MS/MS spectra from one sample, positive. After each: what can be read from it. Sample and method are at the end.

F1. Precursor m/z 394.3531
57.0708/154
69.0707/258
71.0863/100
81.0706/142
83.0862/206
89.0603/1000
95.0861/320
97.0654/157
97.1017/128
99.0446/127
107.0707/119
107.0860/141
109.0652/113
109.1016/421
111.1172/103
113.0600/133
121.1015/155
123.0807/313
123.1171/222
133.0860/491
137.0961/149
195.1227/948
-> Likely formula C21H44O5 ([M+NH4]+, ion C21H48NO5+). Class: Organooxygen compounds. This scan alone may not settle the call. Confidence 0.90. RT 13.8 min.
Candidates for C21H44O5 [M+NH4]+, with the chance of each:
2-[2-[2-(2-tridecoxyethoxy)ethoxy]ethoxy]ethanol, CCCCCCCCCCCCCOCCOCCOCCOCCO: 0.12
2-[2-[2-(2-tridecan-7-yloxyethoxy)ethoxy]ethoxy]ethanol, CCCCCCC(CCCCCC)OCCOCCOCCOCCO: 0.06
CCCCCCCCCCCC(C)OCCOCCOCCOCCO (in silico): 0.04
something else: 0.78

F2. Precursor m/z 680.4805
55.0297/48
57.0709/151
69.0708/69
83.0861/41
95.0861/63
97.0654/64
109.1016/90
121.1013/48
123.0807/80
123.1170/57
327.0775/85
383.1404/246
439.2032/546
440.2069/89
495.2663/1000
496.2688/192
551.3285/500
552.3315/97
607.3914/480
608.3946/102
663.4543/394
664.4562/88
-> [M+NH4]+ of C42H63O4P, probably Tris(2,4-di-tert-butylphenyl)phosphate, CC(C)(C)c1ccc(OP(=O)(Oc2ccc(C(C)(C)C)cc2C(C)(C)C)Oc2ccc(C(C)(C)C)cc2C(C)(C)C)c(C(C)(C)C)c1. Class: Organic phosphoric acids and derivatives. Confidence 0.84. RT 14.0 min.
Candidates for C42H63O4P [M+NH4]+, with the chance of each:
Tris(2,4-di-tert-butylphenyl)phosphate, CC(C)(C)c1ccc(OP(=O)(Oc2ccc(C(C)(C)C)cc2C(C)(C)C)Oc2ccc(C(C)(C)C)cc2C(C)(C)C)c(C(C)(C)C)c1: 0.84
something else: 0.16

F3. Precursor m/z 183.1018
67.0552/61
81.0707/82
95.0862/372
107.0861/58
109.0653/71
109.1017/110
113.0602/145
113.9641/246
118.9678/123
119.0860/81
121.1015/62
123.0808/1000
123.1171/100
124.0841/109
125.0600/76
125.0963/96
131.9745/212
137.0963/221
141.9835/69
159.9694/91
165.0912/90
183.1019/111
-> Likely formula C10H14O3 ([M+H]+, ion C10H15O3+). Confidence 0.84. RT 14.1 min.

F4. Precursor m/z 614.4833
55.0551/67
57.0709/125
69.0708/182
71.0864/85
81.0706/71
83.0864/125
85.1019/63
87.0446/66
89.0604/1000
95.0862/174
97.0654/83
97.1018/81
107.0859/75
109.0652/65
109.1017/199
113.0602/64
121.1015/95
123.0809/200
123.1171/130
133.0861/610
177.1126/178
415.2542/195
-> Best ion formula, uncertain: C31H68NO10+. This scan alone may not settle the call. Confidence 0.72. RT 13.9 min.
Candidates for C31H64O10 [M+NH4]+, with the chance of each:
CCCCCCCCCCCCCOCCOCCOCCOCCOCCOCCOCCOCCOCCO: 0.18
something else: 0.82

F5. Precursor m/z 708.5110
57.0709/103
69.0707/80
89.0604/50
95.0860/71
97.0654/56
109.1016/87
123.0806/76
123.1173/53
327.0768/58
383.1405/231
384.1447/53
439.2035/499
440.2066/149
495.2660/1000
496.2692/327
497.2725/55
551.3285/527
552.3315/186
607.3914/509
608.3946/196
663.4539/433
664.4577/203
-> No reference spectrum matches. No formula scored well. Mass differences fit C2H7N to 663.4539. Low-mass fragments fit 123.1173 C9H15+, 109.1016 C8H13+, 97.0654 C6H9O+, 95.0860 C7H11+, 69.0707 C5H9+, 57.0709 C4H9+. RT 13.8 min.

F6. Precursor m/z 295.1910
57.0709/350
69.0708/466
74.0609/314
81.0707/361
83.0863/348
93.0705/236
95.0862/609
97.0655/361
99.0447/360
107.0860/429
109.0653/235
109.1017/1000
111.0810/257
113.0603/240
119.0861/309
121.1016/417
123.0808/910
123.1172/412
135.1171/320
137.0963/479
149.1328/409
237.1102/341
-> Likely formula C17H26O4 ([M+H]+, ion C17H27O4+). Confidence 0.88. RT 13.8 min.

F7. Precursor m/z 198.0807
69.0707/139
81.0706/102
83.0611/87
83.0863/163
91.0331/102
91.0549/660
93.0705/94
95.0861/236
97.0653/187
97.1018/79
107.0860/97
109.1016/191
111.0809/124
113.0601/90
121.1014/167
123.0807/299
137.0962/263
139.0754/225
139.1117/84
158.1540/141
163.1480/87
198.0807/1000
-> Likely formula C7H11N5S ([M+H]+, ion C7H12N5S+). Class: Triazines. This scan alone may not settle the call. Confidence 0.83. RT 13.8 min.
Candidates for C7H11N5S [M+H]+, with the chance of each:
2-N-cyclopropyl-6-methylsulfanyl-1,3,5-triazine-2,4-diamine, CSc1nc(N)nc(NC2CC2)n1: 0.10
6-methylsulfanyl-2-N-prop-2-enyl-1,3,5-triazine-2,4-diamine, C=CCNc1nc(N)nc(SC)n1: 0.08
something else: 0.82

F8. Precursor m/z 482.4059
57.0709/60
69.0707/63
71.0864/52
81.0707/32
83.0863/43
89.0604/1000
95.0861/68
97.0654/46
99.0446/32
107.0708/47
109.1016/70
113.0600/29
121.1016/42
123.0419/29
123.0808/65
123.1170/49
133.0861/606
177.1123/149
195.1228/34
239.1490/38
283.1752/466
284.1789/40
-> Likely formula C25H52O7 ([M+NH4]+, ion C25H56NO7+). Class: Organooxygen compounds. Confidence 0.88. RT 14.0 min.
Candidates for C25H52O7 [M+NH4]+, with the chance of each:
CCCCCCCCCCCCCOCCOCCOCCOCCOCCOCCO: 0.28
CCCCCCCCCCCC(C)OCCOCCOCCOCCOCCOCCO (in silico): 0.06
something else: 0.66

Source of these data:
Listed for the study as a whole: Synechococcus, environmental samples
MS platform: Q Exactive
Method: Pos mode, MS2
Material: marine DOM
Data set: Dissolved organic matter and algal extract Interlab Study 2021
Tags: Marine water, Phytoplankton
